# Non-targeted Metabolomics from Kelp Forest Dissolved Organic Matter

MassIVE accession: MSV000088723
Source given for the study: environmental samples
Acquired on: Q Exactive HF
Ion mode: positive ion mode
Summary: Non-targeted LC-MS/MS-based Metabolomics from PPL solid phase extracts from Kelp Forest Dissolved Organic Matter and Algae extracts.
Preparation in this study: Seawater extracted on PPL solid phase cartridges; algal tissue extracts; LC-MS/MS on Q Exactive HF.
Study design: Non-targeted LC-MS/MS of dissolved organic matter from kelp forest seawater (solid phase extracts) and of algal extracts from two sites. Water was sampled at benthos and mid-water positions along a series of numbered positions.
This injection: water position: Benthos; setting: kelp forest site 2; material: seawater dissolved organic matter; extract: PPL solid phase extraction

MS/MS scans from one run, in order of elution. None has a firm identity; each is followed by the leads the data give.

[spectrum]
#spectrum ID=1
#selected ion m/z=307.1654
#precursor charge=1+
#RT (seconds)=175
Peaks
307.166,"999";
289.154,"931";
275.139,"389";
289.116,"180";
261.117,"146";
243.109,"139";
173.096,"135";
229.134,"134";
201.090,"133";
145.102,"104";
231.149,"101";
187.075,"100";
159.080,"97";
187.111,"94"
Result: The ion is C16H23N2O4+.

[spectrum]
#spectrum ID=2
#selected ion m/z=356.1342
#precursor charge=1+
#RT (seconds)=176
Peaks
74.097,"999" C4H12N+;
117.055,"113" C5H9O3+;
338.121,"113";
292.120,"98" C15H18NO5+ (CH2O2 + H2O lost);
57.071,"93" C4H9+;
320.115,"75";
278.104,"74" C14H16NO5+ (C2H6O3 lost);
218.847,"70";
124.076,"70" C7H10NO+;
189.092,"63" C12H13O2+;
147.080,"63" C10H11O+;
83.050,"62" C5H7O+;
177.091,"59" C11H13O2+;
232.100,"58"
Result: Best ion formula, uncertain: C16H22NO8+.

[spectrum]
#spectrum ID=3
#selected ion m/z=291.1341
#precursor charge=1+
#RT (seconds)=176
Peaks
291.134,"999" precursor;
273.122,"240";
231.110,"108";
217.087,"102" C13H13O3+ (C2H6N2O lost);
245.123,"99";
203.105,"98";
143.086,"94" C11H11+;
173.096,"92" C12H13O+;
185.096,"90" C13H13O+;
188.070,"89" C11H10NO2+;
159.081,"85" C11H11O+;
245.084,"85";
157.102,"84" C12H13+;
189.091,"84" C12H13O2+
Result: C15H19N2O4+; most likely C15H18N2O4 as [M+H]+. No structure assigned. This scan alone may not settle the call.

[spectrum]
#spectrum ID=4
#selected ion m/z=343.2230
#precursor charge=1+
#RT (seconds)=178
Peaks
196.170,"999" C12H22NO+;
311.197,"502" C16H27N2O4+ (CH4O lost);
74.097,"399" C4H12N+;
343.220,"312" precursor;
219.266,"202";
88.040,"142" C3H6NO2+;
93.070,"132" C7H9+;
149.060,"129" C9H9O2+;
175.075,"121" C11H11O2+;
173.096,"120" C12H13O+;
109.065,"120" C7H9O+;
147.080,"118" C10H11O+;
161.060,"113" C10H9O2+;
219.065,"112"
Result: Best ion formula, uncertain: C17H31N2O5+. The call may need more than this one scan.

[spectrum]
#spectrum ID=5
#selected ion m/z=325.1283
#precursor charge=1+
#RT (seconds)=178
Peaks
114.092,"999";
131.118,"910";
275.103,"695";
307.127,"509";
261.114,"382" C15H17O4+ (CH2O2 + H2O lost);
109.066,"361" C7H9O+;
173.096,"350" C12H13O+;
74.097,"301";
293.113,"298";
189.090,"297";
163.075,"285" C10H11O2+;
191.106,"283" C12H15O2+;
119.086,"270" C9H11+;
243.103,"266" C15H15O3+ (CH6O4 lost)
Result: C16H21O7+; most likely C16H20O7 as [M+H]+. No structure assigned.

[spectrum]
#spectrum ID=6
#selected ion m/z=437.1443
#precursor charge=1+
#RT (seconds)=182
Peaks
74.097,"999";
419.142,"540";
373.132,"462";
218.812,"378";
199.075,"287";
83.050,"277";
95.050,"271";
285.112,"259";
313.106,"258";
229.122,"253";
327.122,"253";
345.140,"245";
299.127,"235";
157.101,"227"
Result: Best ion formula, uncertain: C21H25O10+.

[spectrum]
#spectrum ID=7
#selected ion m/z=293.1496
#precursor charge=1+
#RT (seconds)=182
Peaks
293.149,"999" precursor;
275.139,"899";
248.128,"455" C14H18NO3+ (CH3NO lost);
201.090,"276";
247.096,"245" C14H15O4+ (CH6N2 lost);
202.122,"241" C13H16NO+ (C2H5NO3 lost);
204.138,"233" C13H18NO+ (C2H3NO3 lost);
173.096,"220" C12H13O+;
159.080,"213" C11H11O+;
187.075,"204";
131.086,"201" C10H11+;
229.085,"201";
276.122,"198";
261.125,"187" C14H17N2O3+ (CH4O lost)
Result: The ion is C15H21N2O4+. This scan alone may not settle the call.
Structure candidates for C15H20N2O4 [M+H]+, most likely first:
0.27 Epiderstatin, CC1CC(C)C(O)=NC1=CC(=O)CC1CC(=O)N=C(O)C1
0.12 Fusarochromanone, CC1(C)CC(=O)c2c(ccc(C(=O)CC(N)CO)c2N)O1
0.07 Bripiodionen, CC(C)C1OC(=C2C(=O)C(CC(N)=O)N=C2O)C=CC1C
0.03 CC1(C)CC2C(=O)NC(=O)C2CCC2C(=O)NC(=O)C2C1
0.51 other

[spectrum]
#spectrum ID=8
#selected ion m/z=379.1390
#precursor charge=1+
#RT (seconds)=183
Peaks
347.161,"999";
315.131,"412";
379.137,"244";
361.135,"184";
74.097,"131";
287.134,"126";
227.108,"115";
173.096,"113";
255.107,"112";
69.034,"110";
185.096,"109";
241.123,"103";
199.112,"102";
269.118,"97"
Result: C19H23O8+; most likely C19H22O8 as [M+H]+. No structure assigned.

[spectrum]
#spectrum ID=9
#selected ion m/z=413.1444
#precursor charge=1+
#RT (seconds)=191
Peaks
74.097,"999";
219.272,"239";
285.112,"173" C17H17O4+;
257.117,"165";
217.086,"163" C13H13O3+;
331.119,"159" C18H19O6+ (CH6O4 lost);
109.065,"152" C7H9O+;
187.075,"149" C12H11O2+;
303.125,"146";
201.091,"145" C13H13O2+;
75.100,"143";
171.081,"133" C12H11O+;
243.102,"133" C15H15O3+;
203.070,"130" C12H11O3+
Result: Best ion formula, uncertain: C19H25O10+.

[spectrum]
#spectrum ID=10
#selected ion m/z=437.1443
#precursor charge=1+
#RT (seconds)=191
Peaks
74.097,"999";
217.760,"536";
373.133,"396";
355.117,"386";
405.168,"359";
95.050,"319" C6H7O+;
201.091,"286" C13H13O2+;
271.097,"286" C16H15O4+;
327.124,"284" C19H19O5+;
239.107,"273" C16H15O2+;
303.327,"272";
126.055,"259";
241.085,"258";
55.018,"256" C3H3O+
Result: Best ion formula, uncertain: C21H25O10+.

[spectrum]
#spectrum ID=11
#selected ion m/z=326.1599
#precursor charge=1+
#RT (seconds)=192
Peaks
280.154,"999" C15H22NO4+ (CH2O2 lost);
202.123,"889" C13H16NO+;
262.144,"686" C15H20NO3+ (CH2O2 + H2O lost);
166.086,"535" C9H12NO2+;
326.161,"530" precursor;
74.097,"492" C4H12N+;
212.091,"434";
175.112,"417" C12H15O+;
203.107,"396" C13H15O2+;
106.066,"365" C7H8N+;
80.050,"340" C5H6N+;
308.149,"299";
230.117,"281" C14H16NO2+ (C2H8O4 lost);
281.101,"256"
Result: C16H24NO6+; most likely C16H23NO6 as [M+H]+. No structure assigned. Class: Carboxylic acids and derivatives.

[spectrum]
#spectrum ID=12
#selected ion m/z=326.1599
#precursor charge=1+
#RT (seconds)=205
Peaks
202.123,"999" C13H16NO+;
280.154,"829" C15H22NO4+ (CH2O2 lost);
262.144,"803" C15H20NO3+ (CH2O2 + H2O lost);
326.161,"388" precursor;
206.118,"309" C12H16NO2+;
80.050,"293" C5H6N+;
220.133,"255" C13H18NO2+;
230.118,"254" C14H16NO2+ (C2H8O4 lost);
308.150,"250" C16H22NO5+ (H2O lost);
174.128,"245" C12H16N+;
95.086,"222" C7H11+;
166.086,"179" C9H12NO2+;
248.129,"175" C14H18NO3+ (C2H6O3 lost);
175.112,"168" C12H15O+
Result: C16H24NO6+; most likely C16H23NO6 as [M+H]+. No structure assigned. Class: Carboxylic acids and derivatives.

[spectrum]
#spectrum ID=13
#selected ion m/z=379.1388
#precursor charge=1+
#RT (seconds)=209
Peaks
361.098,"999";
297.084,"566";
343.089,"523";
315.089,"364";
227.107,"240" C15H15O2+;
199.112,"213" C14H15O+;
74.097,"210";
287.130,"207";
269.118,"189" C17H17O3+;
333.136,"185";
185.097,"178" C13H13O+;
255.103,"178";
201.092,"176" C13H13O2+;
315.127,"171"
Result: C19H23O8+; most likely C19H22O8 as [M+H]+. No structure assigned.

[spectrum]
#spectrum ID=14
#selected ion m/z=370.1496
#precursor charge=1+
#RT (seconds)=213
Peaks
74.097,"999" C4H12N+;
352.138,"100";
57.071,"100" C4H9+;
335.110,"73";
289.108,"62" C16H17O5+ (CH7NO3 lost);
173.096,"57" C12H13O+;
159.080,"56" C11H11O+;
83.050,"56" C5H7O+;
109.065,"55" C7H9O+;
97.065,"52" C6H9O+;
292.118,"52";
335.151,"51";
203.105,"50";
111.044,"50" C6H7O2+
Result: Best ion formula, uncertain: C17H24NO8+.

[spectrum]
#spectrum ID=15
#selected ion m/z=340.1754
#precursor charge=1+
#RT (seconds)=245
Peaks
74.097,"999" C4H12N+;
95.086,"661" C7H11+;
175.112,"626" C12H15O+;
203.107,"542" C13H15O2+;
202.123,"481" C13H16NO+;
294.170,"475" C16H24NO4+ (CH2O2 lost);
161.096,"383" C11H13O+;
262.144,"346" C15H20NO3+ (C2H6O3 lost);
74.024,"345" C2H4NO2+;
230.119,"256" C14H16NO2+;
133.101,"256" C10H13+;
234.149,"244" C14H20NO2+;
322.129,"231";
262.109,"226" C14H16NO4+ (C3H10O2 lost)
Result: C17H26NO6+; most likely C17H25NO6 as [M+H]+. No structure assigned. Class: Carboxylic acids and derivatives.

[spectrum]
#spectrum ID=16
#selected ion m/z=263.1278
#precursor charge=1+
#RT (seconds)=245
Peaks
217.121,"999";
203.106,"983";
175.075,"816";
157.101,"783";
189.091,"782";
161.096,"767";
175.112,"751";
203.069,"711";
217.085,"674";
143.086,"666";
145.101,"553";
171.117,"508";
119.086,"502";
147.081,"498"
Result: Mass differences fit C2H4O2 to 203.106. By mass alone: 171.117 C13H15+, 161.096 C11H13O+, 157.101 C12H13+, 147.081 C10H11O+, 143.086 C11H11+, 119.086 C9H11+.

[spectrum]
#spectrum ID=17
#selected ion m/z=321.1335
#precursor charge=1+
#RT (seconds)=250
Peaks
321.136,"999" precursor;
215.106,"782";
275.128,"715" C16H19O4+ (CH2O2 lost);
201.091,"705" C13H13O2+;
173.096,"676" C12H13O+;
187.112,"641" C13H15O+;
229.122,"637" C15H17O2+ (C2H4O4 lost);
257.117,"523" C16H17O3+ (CH2O2 + H2O lost);
303.126,"509";
159.081,"474" C11H11O+;
261.113,"472" C15H17O4+ (C2H4O2 lost);
157.101,"462" C12H13+;
145.101,"433" C11H13+;
131.086,"432" C10H11+
Result: C17H21O6+; most likely C17H20O6 as [M+H]+. No structure assigned.

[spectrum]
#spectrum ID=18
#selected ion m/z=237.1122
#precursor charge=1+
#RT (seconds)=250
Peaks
159.056,"999";
191.106,"876" C12H15O2+ (CH2O2 lost);
177.091,"843" C11H13O2+ (C2H4O2 lost);
149.096,"689" C10H13O+ (C3H4O3 lost);
237.113,"602" precursor;
135.081,"590" C9H11O+;
163.075,"536" C10H11O2+ (C3H6O2 lost);
145.101,"509" C11H13+ (C2H4O4 lost);
219.101,"438";
131.086,"432" C10H11+;
163.112,"422" C11H15O+ (C2H2O3 lost);
107.086,"414" C8H11+;
159.080,"410";
121.065,"402" C8H9O+
Result: C13H17O4+; most likely C13H16O4 as [M+H]+. No structure assigned.

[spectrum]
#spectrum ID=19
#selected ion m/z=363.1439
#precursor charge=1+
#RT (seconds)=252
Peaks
363.145,"999" precursor;
317.139,"528" C18H21O5+ (CH2O2 lost);
345.133,"485" C19H21O6+ (H2O lost);
257.117,"479" C16H17O3+;
229.122,"437";
211.112,"411" C15H15O+;
299.128,"408" C18H19O4+ (CH2O2 + H2O lost);
157.101,"399" C12H13+;
159.081,"391" C11H11O+;
271.133,"372" C17H19O3+ (C2H4O4 lost);
285.113,"359" C17H17O4+ (C2H6O3 lost);
243.101,"353";
197.095,"351";
303.125,"345"
Result: C19H23O7+; most likely C19H22O7 as [M+H]+. No structure assigned.
Structure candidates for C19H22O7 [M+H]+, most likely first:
0.30 Nagilactone C, CC(C)c1oc(=O)cc2c1C(O)C1OC(=O)C3(C)C(O)C4OC4C2(C)C13
0.14 CC1C(=O)OC2CC34C5OC(=O)C3(OC3OC(=O)C(C)C34C(C)C5C)C21
0.06 COC(=O)CC1OC(=O)C=C2C3(C)CCCC4(C)C(=O)OC(C43)C3OC213
0.50 other

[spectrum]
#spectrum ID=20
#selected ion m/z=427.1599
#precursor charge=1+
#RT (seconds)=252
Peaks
74.097,"999";
217.846,"269";
175.076,"160" C11H11O2+;
173.097,"150" C12H13O+;
159.080,"143" C11H11O+;
121.065,"141" C8H9O+;
229.086,"133" C14H13O3+;
257.116,"133";
135.081,"131" C9H11O+;
151.076,"130" C9H11O2+;
163.076,"130" C10H11O2+;
83.050,"119" C5H7O+;
153.055,"119" C8H9O3+;
147.081,"116" C10H11O+
Result: Best ion formula, uncertain: C20H27O10+.

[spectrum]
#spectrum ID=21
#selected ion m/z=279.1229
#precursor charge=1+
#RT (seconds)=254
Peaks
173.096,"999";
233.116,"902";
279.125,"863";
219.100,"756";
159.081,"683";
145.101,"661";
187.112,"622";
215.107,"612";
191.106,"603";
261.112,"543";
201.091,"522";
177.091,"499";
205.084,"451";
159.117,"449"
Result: Mass differences fit H2O to 261.112, CH2O2 + H2O to 215.107. By mass alone: 173.096 C12H13O+, 159.117 C12H15+, 145.101 C11H13+.

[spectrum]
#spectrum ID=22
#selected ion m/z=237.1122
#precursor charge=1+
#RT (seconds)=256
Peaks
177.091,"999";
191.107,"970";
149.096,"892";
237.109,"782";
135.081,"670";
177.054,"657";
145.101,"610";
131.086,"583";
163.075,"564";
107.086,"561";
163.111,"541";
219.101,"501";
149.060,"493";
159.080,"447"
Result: Mass differences fit CH2O2 to 191.107, C2H4O2 to 177.091, C2H2O3 to 163.111. By mass alone: 149.096 C10H13O+, 145.101 C11H13+, 135.081 C9H11O+, 131.086 C10H11+, 107.086 C8H11+.

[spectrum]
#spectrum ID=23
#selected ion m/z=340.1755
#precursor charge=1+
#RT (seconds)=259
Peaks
294.170,"999" C16H24NO4+ (CH2O2 lost);
95.086,"966" C7H11+;
175.112,"728" C12H15O+;
80.050,"666" C5H6N+;
340.176,"566" precursor;
203.107,"529" C13H15O2+;
202.123,"499" C13H16NO+;
133.101,"425" C10H13+;
74.024,"409" C2H4NO2+;
161.096,"380" C11H13O+;
234.149,"374" C14H20NO2+;
207.138,"355" C13H19O2+;
119.086,"339" C9H11+;
262.143,"331" C15H20NO3+ (C2H6O3 lost)
Result: C17H26NO6+; most likely C17H25NO6 as [M+H]+. No structure assigned. Class: Carboxylic acids and derivatives.

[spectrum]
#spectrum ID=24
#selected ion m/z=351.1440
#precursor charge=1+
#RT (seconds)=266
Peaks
351.144,"999" precursor;
287.128,"537" C17H19O4+ (CH2O2 + H2O lost);
245.118,"532" C15H17O3+;
231.101,"482";
305.139,"470" C17H21O5+ (CH2O2 lost);
199.112,"468" C14H15O+;
241.123,"456" C16H17O2+;
173.096,"445" C12H13O+;
273.112,"444" C16H17O4+ (C2H6O3 lost);
217.122,"431" C14H17O2+;
157.101,"411" C12H13+;
227.107,"405" C15H15O2+;
259.133,"404" C16H19O3+ (C2H4O4 lost);
213.090,"391"
Result: C18H23O7+; most likely C18H22O7 as [M+H]+. No structure assigned.

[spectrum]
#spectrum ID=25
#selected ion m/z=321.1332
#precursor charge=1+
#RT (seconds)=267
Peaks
321.134,"999" precursor;
215.106,"757";
173.096,"646" C12H13O+;
187.112,"581" C13H15O+;
229.122,"549" C15H17O2+ (C2H4O4 lost);
201.091,"542" C13H13O2+;
275.128,"528" C16H19O4+ (CH2O2 lost);
257.117,"524" C16H17O3+ (CH2O2 + H2O lost);
159.080,"475" C11H11O+;
157.102,"422" C12H13+;
145.101,"409" C11H13+;
261.114,"405" C15H17O4+ (C2H4O2 lost);
159.117,"388" C12H15+;
187.076,"380" C12H11O2+
Result: C17H21O6+; most likely C17H20O6 as [M+H]+. No structure assigned.

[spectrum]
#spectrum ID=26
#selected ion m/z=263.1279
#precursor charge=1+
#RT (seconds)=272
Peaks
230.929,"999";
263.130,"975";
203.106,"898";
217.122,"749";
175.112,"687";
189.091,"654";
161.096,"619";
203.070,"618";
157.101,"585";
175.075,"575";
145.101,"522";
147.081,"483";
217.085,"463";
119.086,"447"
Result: Mass differences fit CH2O2 to 217.122, C2H4O2 to 203.106. By mass alone: 157.101 C12H13+, 147.081 C10H11O+, 145.101 C11H13+, 119.086 C9H11+.

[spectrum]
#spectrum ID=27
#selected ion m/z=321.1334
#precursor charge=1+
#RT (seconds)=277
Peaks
321.135,"999" precursor;
215.106,"818";
187.112,"689" C13H15O+;
229.121,"687";
275.128,"624" C16H19O4+ (CH2O2 lost);
201.092,"621" C13H13O2+;
173.096,"564" C12H13O+;
243.101,"564" C15H15O3+ (C2H6O3 lost);
159.080,"541" C11H11O+;
257.117,"530" C16H17O3+ (CH2O2 + H2O lost);
159.117,"510" C12H15+;
145.101,"504" C11H13+;
261.114,"456" C15H17O4+ (C2H4O2 lost);
303.124,"446" C17H19O5+ (H2O lost)
Result: C17H21O6+; most likely C17H20O6 as [M+H]+. No structure assigned.

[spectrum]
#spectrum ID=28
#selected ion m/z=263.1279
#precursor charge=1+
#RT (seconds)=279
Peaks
217.122,"999";
203.106,"982";
263.129,"925" precursor;
175.112,"768" C12H15O+ (C3H4O3 lost);
203.069,"732";
157.101,"731" C12H13+;
161.096,"724" C11H13O+;
189.090,"715";
147.081,"667" C10H11O+;
245.117,"624" C15H17O3+ (H2O lost);
189.127,"599" C13H17O+ (C2H2O3 lost);
175.075,"591" C11H11O2+ (C4H8O2 lost);
145.101,"580" C11H13+;
171.117,"565" C13H15+ (C2H4O4 lost)
Result: The ion is C15H19O4+.

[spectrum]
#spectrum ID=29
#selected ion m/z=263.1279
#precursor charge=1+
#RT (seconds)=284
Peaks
203.106,"999";
263.130,"994" precursor;
217.122,"942" C14H17O2+ (CH2O2 lost);
189.091,"654" C12H13O2+ (C3H6O2 lost);
175.076,"609" C11H11O2+ (C4H8O2 lost);
175.112,"607" C12H15O+ (C3H4O3 lost);
157.101,"589" C12H13+;
203.070,"578" C12H11O3+ (C3H8O lost);
161.096,"522" C11H13O+;
147.081,"510" C10H11O+;
217.085,"490";
245.118,"477" C15H17O3+ (H2O lost);
189.127,"474" C13H17O+ (C2H2O3 lost);
204.102,"441"
Result: The ion is C15H19O4+.
